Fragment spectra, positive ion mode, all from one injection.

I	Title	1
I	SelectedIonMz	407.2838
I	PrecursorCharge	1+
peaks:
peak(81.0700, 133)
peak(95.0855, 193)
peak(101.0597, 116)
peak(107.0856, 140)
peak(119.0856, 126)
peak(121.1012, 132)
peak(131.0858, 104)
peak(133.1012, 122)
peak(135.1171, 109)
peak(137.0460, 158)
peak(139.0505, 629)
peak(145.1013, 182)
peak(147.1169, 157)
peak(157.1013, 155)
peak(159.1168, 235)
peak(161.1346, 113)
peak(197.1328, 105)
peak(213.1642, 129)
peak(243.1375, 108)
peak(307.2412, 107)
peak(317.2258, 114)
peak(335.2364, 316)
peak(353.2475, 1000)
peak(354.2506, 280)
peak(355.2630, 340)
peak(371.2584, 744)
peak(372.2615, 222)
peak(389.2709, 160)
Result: By mass alone: 159.1168 C12H15+, 157.1013 C12H13+, 147.1169 C11H15+, 145.1013 C11H13+, 135.1171 C10H15+, 133.1012 C10H13+, 131.0858 C10H11+, 121.1012 C9H13+, 119.0856 C9H11+, 107.0856 C8H11+, 95.0855 C7H11+, 81.0700 C6H9+. Eluted at 4.0 min.

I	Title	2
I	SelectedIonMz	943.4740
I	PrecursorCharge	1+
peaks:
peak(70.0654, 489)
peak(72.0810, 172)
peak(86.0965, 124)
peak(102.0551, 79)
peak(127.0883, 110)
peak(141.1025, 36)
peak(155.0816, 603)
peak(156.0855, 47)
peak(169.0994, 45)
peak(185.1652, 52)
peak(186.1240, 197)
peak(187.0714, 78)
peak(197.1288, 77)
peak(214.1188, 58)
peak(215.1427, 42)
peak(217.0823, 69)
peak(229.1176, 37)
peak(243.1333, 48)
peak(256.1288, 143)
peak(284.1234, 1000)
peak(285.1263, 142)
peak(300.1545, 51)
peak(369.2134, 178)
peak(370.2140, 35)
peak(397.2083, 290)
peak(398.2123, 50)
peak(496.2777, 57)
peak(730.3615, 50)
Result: Likely formula C40H66N10O16 ([M+H]+, ion C40H67N10O16+). Estimated probability 0.73. Eluted at 2.2 min.
Assigned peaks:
- 70.0654 C4H8N+
- 72.0810 C4H10N+
- 86.0965 C5H12N+
- 102.0551 C4H8NO2+
- 155.0816 C7H11N2O2+
- 185.1652 C10H21N2O+
- 186.1240 C8H16N3O2+
- 187.0714 C7H11N2O4+
- 197.1288 C10H17N2O2+
- 214.1188 C9H16N3O3+
- 215.1427 C15H19O+
- 243.1333 C11H19N2O4+
- 256.1288 C11H18N3O4+
- 284.1234 C12H18N3O5+

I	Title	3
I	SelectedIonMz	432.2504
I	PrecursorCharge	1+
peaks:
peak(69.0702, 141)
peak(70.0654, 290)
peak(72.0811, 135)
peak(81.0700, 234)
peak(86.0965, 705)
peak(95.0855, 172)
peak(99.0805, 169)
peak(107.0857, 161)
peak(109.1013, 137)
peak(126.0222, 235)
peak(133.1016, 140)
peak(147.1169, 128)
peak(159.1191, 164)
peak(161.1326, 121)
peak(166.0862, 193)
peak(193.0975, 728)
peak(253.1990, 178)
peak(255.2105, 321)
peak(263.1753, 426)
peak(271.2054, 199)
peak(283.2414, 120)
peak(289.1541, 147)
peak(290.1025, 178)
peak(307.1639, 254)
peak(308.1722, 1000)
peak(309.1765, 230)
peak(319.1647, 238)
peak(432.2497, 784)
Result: Ion formula probably C23H34N3O5+. Another ion of the same compound would help confirm this. Estimated probability 0.72. Eluted at 3.0 min.
Assigned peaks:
- 69.0702 C5H9+
- 70.0654 C4H8N+
- 72.0811 C4H10N+
- 81.0700 C6H9+
- 86.0965 C5H12N+
- 95.0855 C7H11+
- 99.0805 C6H11O+
- 107.0857 C8H11+
- 109.1013 C8H13+
- 133.1016 C10H13+
- 147.1169 C11H15+
- 161.1326 C12H17+
- 166.0862 C9H12NO2+
- 193.0975 C10H13N2O2+
- 255.2105 C19H27+
- 263.1753 C15H23N2O2+
- 271.2054 C19H27O+
- 283.2414 C21H31+
- 289.1541 C16H21N2O3+
- 290.1025 C15H16NO5+
- 307.1639 C16H23N2O4+
- 308.1722 C16H24N2O4+•
- 319.1647 C17H23N2O4+
- 432.2497 C23H34N3O5+ precursor

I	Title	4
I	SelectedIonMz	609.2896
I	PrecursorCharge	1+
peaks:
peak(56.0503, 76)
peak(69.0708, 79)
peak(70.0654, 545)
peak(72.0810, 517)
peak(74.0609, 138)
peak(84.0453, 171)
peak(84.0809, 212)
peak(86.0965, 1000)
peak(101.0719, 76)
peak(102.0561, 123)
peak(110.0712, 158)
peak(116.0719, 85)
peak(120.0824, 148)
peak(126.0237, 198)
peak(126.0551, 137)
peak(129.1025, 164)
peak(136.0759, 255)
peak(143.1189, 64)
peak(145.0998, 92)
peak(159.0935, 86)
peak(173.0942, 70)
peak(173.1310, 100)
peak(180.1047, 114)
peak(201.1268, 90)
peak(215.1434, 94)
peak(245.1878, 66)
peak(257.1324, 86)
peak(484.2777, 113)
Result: By mass alone: 143.1189 C7H15N2O+, 101.0719 C4H9N2O+, 86.0965 C5H12N+, 84.0809 C5H10N+, 84.0453 C4H6NO+, 74.0609 C3H8NO+, 72.0810 C4H10N+, 70.0654 C4H8N+, 69.0708 C5H9+, 56.0503 C3H6N+. Eluted at 2.8 min.

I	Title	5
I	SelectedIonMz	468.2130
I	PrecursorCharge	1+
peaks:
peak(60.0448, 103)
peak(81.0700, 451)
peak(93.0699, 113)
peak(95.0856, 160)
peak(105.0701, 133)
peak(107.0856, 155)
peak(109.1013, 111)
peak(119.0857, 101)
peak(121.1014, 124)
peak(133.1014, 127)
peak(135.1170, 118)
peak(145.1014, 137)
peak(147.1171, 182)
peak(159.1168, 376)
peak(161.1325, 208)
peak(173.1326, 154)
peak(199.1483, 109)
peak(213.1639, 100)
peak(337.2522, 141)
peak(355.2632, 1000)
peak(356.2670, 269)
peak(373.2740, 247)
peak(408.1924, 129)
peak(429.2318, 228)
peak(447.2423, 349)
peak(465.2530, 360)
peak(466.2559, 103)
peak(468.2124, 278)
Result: Mass differences fit C2H4O2 to 408.1924. By mass alone: 173.1326 C13H17+, 161.1325 C12H17+, 159.1168 C12H15+, 147.1171 C11H15+, 145.1014 C11H13+, 135.1170 C10H15+, 133.1014 C10H13+, 121.1014 C9H13+, 119.0857 C9H11+, 109.1013 C8H13+, 107.0856 C8H11+, 105.0701 C8H9+, 95.0856 C7H11+, 93.0699 C7H9+, 81.0700 C6H9+, 60.0448 C2H6NO+. Eluted at 3.9 min.

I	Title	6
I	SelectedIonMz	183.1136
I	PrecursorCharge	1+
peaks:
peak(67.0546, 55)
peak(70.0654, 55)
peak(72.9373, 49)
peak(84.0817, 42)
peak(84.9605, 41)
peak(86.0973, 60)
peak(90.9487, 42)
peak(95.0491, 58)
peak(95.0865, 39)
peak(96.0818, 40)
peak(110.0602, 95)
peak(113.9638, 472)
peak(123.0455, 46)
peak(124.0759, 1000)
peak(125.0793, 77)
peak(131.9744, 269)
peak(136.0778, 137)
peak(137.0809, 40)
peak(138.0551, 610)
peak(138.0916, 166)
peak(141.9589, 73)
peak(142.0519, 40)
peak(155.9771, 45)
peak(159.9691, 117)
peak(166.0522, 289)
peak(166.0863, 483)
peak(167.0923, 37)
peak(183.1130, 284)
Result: Ion formula probably C9H15N2O2+. This spectrum alone may not be enough to confirm it. Estimated probability 0.76. Eluted at 1.5 min.
Assigned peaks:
- 67.0546 C5H7+
- 70.0654 C4H8N+
- 84.0817 C5H10N+ (C4H5NO2 lost)
- 86.0973 C5H12N+ (C4H3NO2 lost)
- 95.0491 C6H7O+ (C3H8N2O lost)
- 110.0602 C6H8NO+ (C3H7NO lost)
- 124.0759 C7H10NO+ (C2H5NO lost)
- 138.0551 C7H8NO2+ (C2H7N lost)
- 138.0916 C8H12NO+ (CH3NO lost)
- 166.0863 C9H12NO2+ (NH3 lost)
- 183.1130 C9H15N2O2+ precursor

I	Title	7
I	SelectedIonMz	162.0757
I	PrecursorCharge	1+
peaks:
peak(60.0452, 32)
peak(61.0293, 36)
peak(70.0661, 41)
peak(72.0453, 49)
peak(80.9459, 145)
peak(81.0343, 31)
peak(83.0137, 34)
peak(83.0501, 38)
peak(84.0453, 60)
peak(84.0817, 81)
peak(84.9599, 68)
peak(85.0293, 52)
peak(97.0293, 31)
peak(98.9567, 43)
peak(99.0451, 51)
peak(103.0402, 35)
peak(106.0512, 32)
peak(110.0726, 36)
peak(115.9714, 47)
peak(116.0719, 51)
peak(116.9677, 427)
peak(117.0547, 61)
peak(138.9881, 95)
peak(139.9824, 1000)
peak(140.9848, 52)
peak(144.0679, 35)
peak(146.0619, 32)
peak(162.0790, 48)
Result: Ion formula C6H12NO4+; adduct and structure open. This scan alone may not settle the call. Some main peaks are unassigned, so the spectrum may be mixed. Eluted at 0.9 min.

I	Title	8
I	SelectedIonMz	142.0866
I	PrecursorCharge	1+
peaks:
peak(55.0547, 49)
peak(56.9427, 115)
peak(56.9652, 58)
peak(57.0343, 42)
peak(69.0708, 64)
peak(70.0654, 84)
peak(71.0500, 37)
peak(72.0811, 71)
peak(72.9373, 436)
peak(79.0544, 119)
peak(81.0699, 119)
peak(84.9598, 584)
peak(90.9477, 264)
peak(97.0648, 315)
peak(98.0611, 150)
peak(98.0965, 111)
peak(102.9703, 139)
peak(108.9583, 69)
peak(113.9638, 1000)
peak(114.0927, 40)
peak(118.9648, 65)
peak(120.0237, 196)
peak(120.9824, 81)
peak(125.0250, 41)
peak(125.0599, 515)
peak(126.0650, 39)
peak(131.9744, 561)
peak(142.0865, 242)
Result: Ion formula probably C7H12NO2+. May be an in-source fragment. Some main peaks are unassigned, so the spectrum may be mixed. Eluted at 1.5 min.

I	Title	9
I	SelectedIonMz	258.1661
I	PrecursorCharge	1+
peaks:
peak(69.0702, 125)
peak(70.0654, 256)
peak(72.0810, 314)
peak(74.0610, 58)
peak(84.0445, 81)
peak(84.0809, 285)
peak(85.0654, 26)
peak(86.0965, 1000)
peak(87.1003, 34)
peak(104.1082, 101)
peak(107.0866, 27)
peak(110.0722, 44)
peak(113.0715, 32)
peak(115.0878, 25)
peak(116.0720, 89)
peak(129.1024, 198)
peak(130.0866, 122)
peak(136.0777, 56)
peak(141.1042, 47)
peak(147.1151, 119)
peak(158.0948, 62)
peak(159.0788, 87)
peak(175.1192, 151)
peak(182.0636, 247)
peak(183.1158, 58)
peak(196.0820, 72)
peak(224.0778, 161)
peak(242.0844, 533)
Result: By mass alone: 86.0965 C5H12N+, 74.0610 C3H8NO+, 72.0810 C4H10N+. Eluted at 1.5 min.

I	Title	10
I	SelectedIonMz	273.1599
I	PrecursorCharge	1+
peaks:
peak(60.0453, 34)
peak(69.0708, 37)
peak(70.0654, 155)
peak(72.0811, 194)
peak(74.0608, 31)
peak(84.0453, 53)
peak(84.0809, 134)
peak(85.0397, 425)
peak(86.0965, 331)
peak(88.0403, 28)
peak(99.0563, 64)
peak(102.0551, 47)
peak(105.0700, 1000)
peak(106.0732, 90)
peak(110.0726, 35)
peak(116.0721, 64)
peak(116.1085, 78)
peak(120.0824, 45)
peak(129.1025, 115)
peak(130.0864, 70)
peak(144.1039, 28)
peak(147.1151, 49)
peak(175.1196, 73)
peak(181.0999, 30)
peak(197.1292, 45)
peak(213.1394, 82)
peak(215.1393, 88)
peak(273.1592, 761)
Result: Ion formula probably C16H21N2O2+. Estimated probability 0.60. Eluted at 1.6 min.
Assigned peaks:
- 70.0654 C4H8N+
- 72.0811 C4H10N+
- 84.0453 C4H6NO+
- 84.0809 C5H10N+
- 85.0397 C3H5N2O+
- 86.0965 C5H12N+
- 99.0563 C4H7N2O+
- 102.0551 C4H8NO2+
- 105.0700 C8H9+
- 129.1025 C6H13N2O+
- 130.0864 C6H12NO2+
- 197.1292 C10H17N2O2+ (C6H4 lost)
- 213.1394 C14H17N2+ (C2H4O2 lost)
- 273.1592 C16H21N2O2+ precursor

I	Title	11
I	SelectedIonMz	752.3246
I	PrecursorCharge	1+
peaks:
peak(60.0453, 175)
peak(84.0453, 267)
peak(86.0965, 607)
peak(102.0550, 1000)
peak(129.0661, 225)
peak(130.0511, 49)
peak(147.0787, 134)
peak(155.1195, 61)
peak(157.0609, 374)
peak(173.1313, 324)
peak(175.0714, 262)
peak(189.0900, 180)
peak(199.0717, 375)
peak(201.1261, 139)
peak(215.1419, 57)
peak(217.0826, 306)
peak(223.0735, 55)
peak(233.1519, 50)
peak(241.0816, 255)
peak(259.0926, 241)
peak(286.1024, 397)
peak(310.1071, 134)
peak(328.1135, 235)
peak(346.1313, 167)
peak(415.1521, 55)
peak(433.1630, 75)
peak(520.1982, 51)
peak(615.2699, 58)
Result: Ion formula probably C29H50N7O16+. Estimated probability 0.62. Eluted at 1.3 min.
Assigned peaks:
- 60.0453 C2H6NO+
- 84.0453 C4H6NO+
- 86.0965 C5H12N+
- 102.0550 C4H8NO2+
- 129.0661 C5H9N2O2+
- 147.0787 C8H9N3+•
- 157.0609 C6H9N2O3+
- 175.0714 C6H11N2O4+
- 201.1261 C12H15N3+•
- 223.0735 C11H7N6+
- 233.1519 C11H17N6+
- 241.0816 C10H13N2O5+
- 286.1024 C11H16N3O6+
- 615.2699 C23H43N4O15+

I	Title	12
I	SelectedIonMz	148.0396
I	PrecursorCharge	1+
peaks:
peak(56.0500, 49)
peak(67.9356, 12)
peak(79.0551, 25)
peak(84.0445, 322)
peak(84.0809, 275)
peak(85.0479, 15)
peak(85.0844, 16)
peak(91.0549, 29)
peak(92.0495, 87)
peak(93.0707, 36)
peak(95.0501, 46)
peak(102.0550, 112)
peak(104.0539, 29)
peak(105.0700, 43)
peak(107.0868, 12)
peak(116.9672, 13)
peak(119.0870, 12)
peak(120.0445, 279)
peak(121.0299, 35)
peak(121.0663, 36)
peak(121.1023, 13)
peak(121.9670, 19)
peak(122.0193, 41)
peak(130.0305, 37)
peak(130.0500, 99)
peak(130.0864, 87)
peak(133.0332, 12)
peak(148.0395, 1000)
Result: Ion formula probably C8H6NO2+. This spectrum alone may not be enough to confirm it. Eluted at 2.4 min.

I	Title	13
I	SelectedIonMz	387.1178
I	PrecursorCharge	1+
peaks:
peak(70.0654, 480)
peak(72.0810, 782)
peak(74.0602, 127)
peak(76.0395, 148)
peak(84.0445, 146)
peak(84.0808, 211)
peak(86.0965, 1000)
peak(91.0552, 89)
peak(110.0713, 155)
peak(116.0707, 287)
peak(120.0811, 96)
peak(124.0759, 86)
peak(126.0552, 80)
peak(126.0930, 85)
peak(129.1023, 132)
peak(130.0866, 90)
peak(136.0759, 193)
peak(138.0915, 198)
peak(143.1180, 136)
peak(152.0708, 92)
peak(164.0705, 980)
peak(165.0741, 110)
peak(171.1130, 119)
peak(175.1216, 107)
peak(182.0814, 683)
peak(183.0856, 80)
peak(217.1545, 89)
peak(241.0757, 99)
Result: By mass alone: 130.0866 C6H12NO2+, 120.0811 C8H10N+, 116.0707 C5H10NO2+, 91.0552 C7H7+, 86.0965 C5H12N+, 84.0808 C5H10N+, 84.0445 C4H6NO+, 76.0395 C2H6NO2+, 74.0602 C3H8NO+, 72.0810 C4H10N+, 70.0654 C4H8N+. Ranked ion formulas (unconfirmed): C19H19N2O7+ 0.30. Eluted at 1.9 min.

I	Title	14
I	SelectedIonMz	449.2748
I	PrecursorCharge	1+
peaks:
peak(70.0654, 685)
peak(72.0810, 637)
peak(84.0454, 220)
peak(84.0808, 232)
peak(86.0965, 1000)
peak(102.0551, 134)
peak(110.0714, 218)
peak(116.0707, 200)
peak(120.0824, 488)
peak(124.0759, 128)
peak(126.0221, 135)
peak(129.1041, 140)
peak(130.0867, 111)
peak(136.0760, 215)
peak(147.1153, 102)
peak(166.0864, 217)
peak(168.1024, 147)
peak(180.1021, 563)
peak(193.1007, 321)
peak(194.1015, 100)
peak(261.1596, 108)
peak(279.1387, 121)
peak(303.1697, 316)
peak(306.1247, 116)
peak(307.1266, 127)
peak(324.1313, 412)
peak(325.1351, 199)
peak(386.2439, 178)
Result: By mass alone: 136.0760 C8H10NO+, 130.0867 C6H12NO2+, 116.0707 C5H10NO2+, 102.0551 C4H8NO2+, 86.0965 C5H12N+, 84.0808 C5H10N+, 84.0454 C4H6NO+, 72.0810 C4H10N+, 70.0654 C4H8N+. Eluted at 2.5 min.

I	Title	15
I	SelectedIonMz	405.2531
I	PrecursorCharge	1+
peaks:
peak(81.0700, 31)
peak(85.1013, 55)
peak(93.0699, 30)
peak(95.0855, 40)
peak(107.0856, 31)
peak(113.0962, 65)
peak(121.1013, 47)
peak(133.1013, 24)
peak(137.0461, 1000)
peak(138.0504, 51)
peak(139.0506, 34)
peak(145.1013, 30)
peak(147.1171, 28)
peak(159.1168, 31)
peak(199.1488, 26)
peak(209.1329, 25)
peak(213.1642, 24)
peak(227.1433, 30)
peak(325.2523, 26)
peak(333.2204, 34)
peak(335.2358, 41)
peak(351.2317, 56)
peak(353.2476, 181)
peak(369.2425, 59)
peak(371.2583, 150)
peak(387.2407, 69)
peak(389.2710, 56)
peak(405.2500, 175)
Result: By mass alone: 85.1013 C6H13+. Ranked ion formulas (unconfirmed): C18H37N4O4S+ 0.29. Eluted at 4.2 min.

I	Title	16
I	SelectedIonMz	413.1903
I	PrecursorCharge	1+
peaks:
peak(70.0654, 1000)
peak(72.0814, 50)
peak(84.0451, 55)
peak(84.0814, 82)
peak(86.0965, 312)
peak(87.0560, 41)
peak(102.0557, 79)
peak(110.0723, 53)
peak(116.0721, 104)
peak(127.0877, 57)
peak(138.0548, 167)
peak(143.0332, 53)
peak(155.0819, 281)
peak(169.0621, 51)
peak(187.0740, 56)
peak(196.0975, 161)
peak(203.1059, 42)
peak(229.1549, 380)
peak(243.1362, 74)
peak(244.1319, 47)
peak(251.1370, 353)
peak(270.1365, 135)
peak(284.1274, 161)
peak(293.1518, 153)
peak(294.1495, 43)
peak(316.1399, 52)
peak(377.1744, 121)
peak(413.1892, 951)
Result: Likely formula C17H30N2O8 ([M+Na]+, ion C17H30N2NaO8+). Another ion of the same compound would help confirm this. Estimated probability 0.82. Eluted at 1.3 min.
Assigned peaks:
- 70.0654 C4H8N+
- 72.0814 C4H10N+
- 84.0451 C4H6NO+
- 84.0814 C5H10N+
- 86.0965 C5H12N+
- 87.0560 C3H7N2O+
- 102.0557 C4H8NO2+
- 127.0877 C6H11N2O+
- 138.0548 C7H8NO2+
- 143.0332 C6H7O4+
- 155.0819 C7H11N2O2+
- 187.0740 C10H12NaO2+
- 196.0975 C10H14NO3+
- 203.1059 C13H15O2+
- 229.1549 C11H21N2O3+
- 243.1362 C14H20NaO2+
- 251.1370 C11H20N2NaO3+
- 270.1365 C16H18N2O2+•
- 316.1399 C14H22NO7+ (C3H8NNaO lost)
- 413.1892 C17H30N2NaO8+ precursor

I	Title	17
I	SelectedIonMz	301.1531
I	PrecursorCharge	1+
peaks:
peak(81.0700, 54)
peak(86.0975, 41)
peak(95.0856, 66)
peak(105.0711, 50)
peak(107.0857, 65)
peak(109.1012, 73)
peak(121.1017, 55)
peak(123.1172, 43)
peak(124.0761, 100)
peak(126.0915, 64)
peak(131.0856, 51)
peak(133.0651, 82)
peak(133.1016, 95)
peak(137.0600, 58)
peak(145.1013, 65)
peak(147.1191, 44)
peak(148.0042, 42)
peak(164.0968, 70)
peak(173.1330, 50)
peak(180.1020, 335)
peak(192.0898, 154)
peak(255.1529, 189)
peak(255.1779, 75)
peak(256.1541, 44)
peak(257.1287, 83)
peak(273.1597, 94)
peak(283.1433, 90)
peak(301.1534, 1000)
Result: Ion formula probably C17H21N2O3+. This scan alone may not settle the call. Estimated probability 0.85. Eluted at 3.8 min.
Assigned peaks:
- 81.0700 C6H9+
- 86.0975 C5H12N+
- 95.0856 C7H11+
- 107.0857 C8H11+
- 109.1012 C8H13+
- 121.1017 C9H13+
- 123.1172 C9H15+
- 124.0761 C7H10NO+
- 126.0915 C7H12NO+
- 131.0856 C10H11+
- 133.0651 C9H9O+
- 133.1016 C10H13+
- 137.0600 C8H9O2+
- 145.1013 C11H13+
- 173.1330 C13H17+
- 180.1020 C10H14NO2+
- 192.0898 C10H12N2O2+•
- 257.1287 C15H17N2O2+ (C2H4O lost)
- 273.1597 C16H21N2O2+ (CO lost)
- 283.1433 C17H19N2O2+ (H2O lost)
- 301.1534 C17H21N2O3+ precursor

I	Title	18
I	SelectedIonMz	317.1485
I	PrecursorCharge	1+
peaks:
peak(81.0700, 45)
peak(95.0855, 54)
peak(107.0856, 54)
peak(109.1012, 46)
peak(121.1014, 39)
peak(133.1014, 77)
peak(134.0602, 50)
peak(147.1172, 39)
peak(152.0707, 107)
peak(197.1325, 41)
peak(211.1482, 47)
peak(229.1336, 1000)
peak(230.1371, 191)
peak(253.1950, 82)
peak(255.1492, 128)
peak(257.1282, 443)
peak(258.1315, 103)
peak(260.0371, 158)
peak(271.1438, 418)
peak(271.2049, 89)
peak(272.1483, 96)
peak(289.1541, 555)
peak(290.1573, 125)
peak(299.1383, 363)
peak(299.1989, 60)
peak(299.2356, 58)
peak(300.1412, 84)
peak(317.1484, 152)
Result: Likely formula C17H20N2O4 ([M+H]+, ion C17H21N2O4+). Estimated probability 0.81. Eluted at 3.7 min.
Assigned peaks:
- 81.0700 C6H9+
- 95.0855 C7H11+
- 107.0856 C8H11+
- 109.1012 C8H13+
- 133.1014 C10H13+
- 134.0602 C8H8NO+
- 152.0707 C8H10NO2+
- 197.1325 C15H17+
- 211.1482 C16H19+
- 229.1336 C14H17N2O+ (C3H4O3 lost)
- 255.1492 C16H19N2O+ (CH2O3 lost)
- 257.1282 C15H17N2O2+ (C2H4O2 lost)
- 271.1438 C16H19N2O2+ (CH2O2 lost)
- 289.1541 C16H21N2O3+ (CO lost)
- 299.1383 C17H19N2O3+ (H2O lost)
- 317.1484 C17H21N2O4+ precursor
Candidates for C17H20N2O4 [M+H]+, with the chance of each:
- CCC1=C(C)C(=O)NC1=Cc1[nH]c(C=O)c(CCC(=O)O)c1C (in silico), p=0.11
- CCC1=C(C)C(=Cc2[nH]c(C=O)c(CCC(=O)O)c2C)NC1=O (in silico), p=0.05
- other, p=0.84

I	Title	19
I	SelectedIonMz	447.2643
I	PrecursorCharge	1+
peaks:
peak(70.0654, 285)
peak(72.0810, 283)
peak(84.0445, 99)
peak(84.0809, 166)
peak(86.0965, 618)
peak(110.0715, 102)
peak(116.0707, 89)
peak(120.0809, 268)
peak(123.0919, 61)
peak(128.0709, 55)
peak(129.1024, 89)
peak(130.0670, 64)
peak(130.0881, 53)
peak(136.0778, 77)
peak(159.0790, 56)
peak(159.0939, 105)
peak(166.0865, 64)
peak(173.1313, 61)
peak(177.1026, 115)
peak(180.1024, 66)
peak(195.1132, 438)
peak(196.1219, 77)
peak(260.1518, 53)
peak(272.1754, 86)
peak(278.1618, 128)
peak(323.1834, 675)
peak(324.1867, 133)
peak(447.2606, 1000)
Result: By mass alone: 128.0709 C6H10NO2+, 123.0919 C7H11N2+, 120.0809 C8H10N+, 116.0707 C5H10NO2+, 86.0965 C5H12N+, 84.0809 C5H10N+, 84.0445 C4H6NO+, 72.0810 C4H10N+, 70.0654 C4H8N+. Eluted at 2.3 min.

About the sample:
Source: Mus musculus
Acquired on: Q-Exactive
Preparation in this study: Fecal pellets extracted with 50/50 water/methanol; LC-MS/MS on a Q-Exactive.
Material: feces
Cage: 1
Time: collection 17
Genotype: LDLR knockout
Dose: 8 weeks
Latitude and longitude as deposited: 32.84 N, 117.26 W
Setting: In chamber
Extract: 50/50 water/methanol
Medium: high-fat diet
Treatment: intermittent hypoxia (IHH)
Study: Mouse Fecal Metabolites
Accession: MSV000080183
